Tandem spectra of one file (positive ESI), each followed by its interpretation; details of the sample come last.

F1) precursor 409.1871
MAIN PEAKS (20-100%) | 120.0804 [C8H10N+],146.0585 [C7H6N4+•],188.0698 [C11H10NO2+],189.0778 [C9H9N4O+],205.0965 [C11H13N2O2+]
OTHER PEAKS (0-20%) | 57.9048,101.0661,118.0637,136.0746 [C6H8N4+•],137.0804 [C5H13O4+],144.0770 [C5H10N3O2+],147.0923 [C9H11N2+],159.0916 [C10H11N2+],173.1318 [C13H17+],182.0773,187.9253,187.9798,190.1226 [C12H16NO+],256.0781,298.1114 [C20H14N2O+•],331.1201 [C19H15N4O2+ (loss of C3H10O2)],334.1364
Ion C22H25N4O4+, likely [M+H]+ of C22H24N4O4; structure open. (p = 0.84). RT = 149 s.
Candidates for C22H24N4O4 [M+H]+, with the chance of each: 15% NC(Cc1ccccc1)C(=O)NCC(=O)NC(Cc1c[nH]c2ccccc12)C(=O)O | 3% NCC(=O)NC(Cc1ccccc1)C(=O)NC(Cc1c[nH]c2ccccc12)C(=O)O | 82% not listed

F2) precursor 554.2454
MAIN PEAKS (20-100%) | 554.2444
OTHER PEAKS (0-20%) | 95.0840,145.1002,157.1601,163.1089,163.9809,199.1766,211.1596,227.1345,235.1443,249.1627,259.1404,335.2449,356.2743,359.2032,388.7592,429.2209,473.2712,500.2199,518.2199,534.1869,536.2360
Losses from the precursor: H2O to 536.2360. RT = 285 s

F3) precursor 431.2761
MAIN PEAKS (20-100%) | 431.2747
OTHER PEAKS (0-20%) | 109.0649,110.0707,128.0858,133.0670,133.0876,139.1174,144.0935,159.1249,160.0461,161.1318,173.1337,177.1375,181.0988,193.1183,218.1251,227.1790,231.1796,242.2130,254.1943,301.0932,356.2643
Tentative composition C24H40NaO5+. A better scan would help confirm this. RT = 318 s

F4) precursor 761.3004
MAIN PEAKS (20-100%) | 299.1380 [C17H19N2O3+],475.1707 [C23H27N2O9+]
OTHER PEAKS (0-20%) | 300.1402,476.1737,477.1727
[M+H]+ of C39H44N4O12; a weak lead is Bilirubin glucuronide, C=CC1=C(C)C(=Cc2[nH]c(Cc3[nH]c(C=C4NC(=O)C(C)=C4C=C)c(C)c3CCC(=O)O)c(CCC(=O)OC3OC(C(=O)O)C(O)C(O)C3O)c2C)NC1=O or something close to it. Class: Tetrapyrroles and derivatives. (p = 0.52). RT = 352 s.
Candidates for C39H44N4O12 [M+H]+, with the chance of each: 23% Bilirubin glucuronide, C=CC1=C(C)C(=Cc2[nH]c(Cc3[nH]c(C=C4NC(=O)C(C)=C4C=C)c(C)c3CCC(=O)O)c(CCC(=O)OC3OC(C(=O)O)C(O)C(O)C3O)c2C)NC1=O | 21% mono(glucosyluronic acid)bilirubin, C=CC1=C(C)C(=Cc2[nH]c(Cc3[nH]c(C=C4NC(=O)C(C)=C4C=C)c(C)c3CCC(=O)OC3OC(C(=O)O)C(O)C(O)C3O)c(CCC(=O)O)c2C)NC1=O | 3% C=CC1=C(C)C(=Cc2[nH]c(Cc3[nH]c(C=C4NC(=O)C(C)=C4C=C)c(C)c3CCC(=O)O)c(CCC(=O)OC3C(O)C(O)OC(C(=O)O)C3O)c2C)NC1=O | 3% C=CC1=C(C)C(=Cc2[nH]c(Cc3[nH]c(C=C4NC(=O)C(C)=C4C=C)c(C)c3CCC(=O)O)c(CCC(=O)OC3C(O)OC(C(=O)O)C(O)C3O)c2C)NC1=O | 50% not listed

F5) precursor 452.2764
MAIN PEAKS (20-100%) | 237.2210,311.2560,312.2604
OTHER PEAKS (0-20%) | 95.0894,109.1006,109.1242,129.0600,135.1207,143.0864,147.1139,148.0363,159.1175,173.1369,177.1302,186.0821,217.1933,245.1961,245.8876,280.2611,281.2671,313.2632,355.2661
Tentative composition C21H43NO7P+. RT = 374 s

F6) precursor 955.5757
MAIN PEAKS (20-100%) | 337.2721 [C21H37O3+],478.2914 [C23H45NO7P+],479.2927,520.3381
OTHER PEAKS (0-20%) | 104.1049,156.0754,192.8094,216.0694,263.2314 [C13H31N2O3+],378.1481,391.2486,414.1830,460.2797,461.2848,462.2805,480.2924,521.3367,542.3186,543.3206,566.3107 [C26H49NO10P+],568.3467 [C30H50NO9+],862.5012 [C43H78NO12P2+ (loss of C3H11NO2)]
Tentative composition C46H89N2O14P2+. A better scan would help confirm this. (p = 0.81). RT = 395 s

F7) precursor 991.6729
MAIN PEAKS (20-100%) | 184.0734 [C5H15NO4P+],496.3405,497.3446,991.6724 [C48H101N2O14P2+ (precursor)]
OTHER PEAKS (0-20%) | 104.1062 [C5H14NO+],161.1301,181.1317,185.0758,276.0910,297.1821,313.2706,332.2787 [C18H38NO4+],393.2489,436.2766,479.2589,496.2216,499.3616,499.4460 [C29H59N2O4+],518.3212,528.3007,568.3356,679.3935 [C30H65O12P2+]
Ion formula C48H101N2O14P2+; adduct and structure open. A better scan would help confirm this. (p = 0.95). RT = 404 s

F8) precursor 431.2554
MAIN PEAKS (20-100%) | 113.0008 [C3H6KO2+],169.0266 [C6H10KO3+]
OTHER PEAKS (0-20%) | 81.0717,91.0533 [C7H7+],97.0970,98.9568,110.0710,119.0905,123.1361,125.0960 [C8H13O+],151.0139,179.1411,185.0774,247.8896,256.2145,263.1947,263.2386,313.2736 [C19H37O3+],335.1760 [C21H28KO+ (loss of C3H12O3)],351.1826,429.2460,429.3139
Tentative composition C24H40KO4+. (p = 0.55). RT = 436 s

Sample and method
Sample origin: Mus musculus
Acquired on: maXis
Study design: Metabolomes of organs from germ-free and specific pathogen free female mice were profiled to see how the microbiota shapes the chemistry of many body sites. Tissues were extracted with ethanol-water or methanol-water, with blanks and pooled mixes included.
Sex: female
Genotype: specific pathogen free
Health: healthy
Extract: ethanol-water (9:1)
Method: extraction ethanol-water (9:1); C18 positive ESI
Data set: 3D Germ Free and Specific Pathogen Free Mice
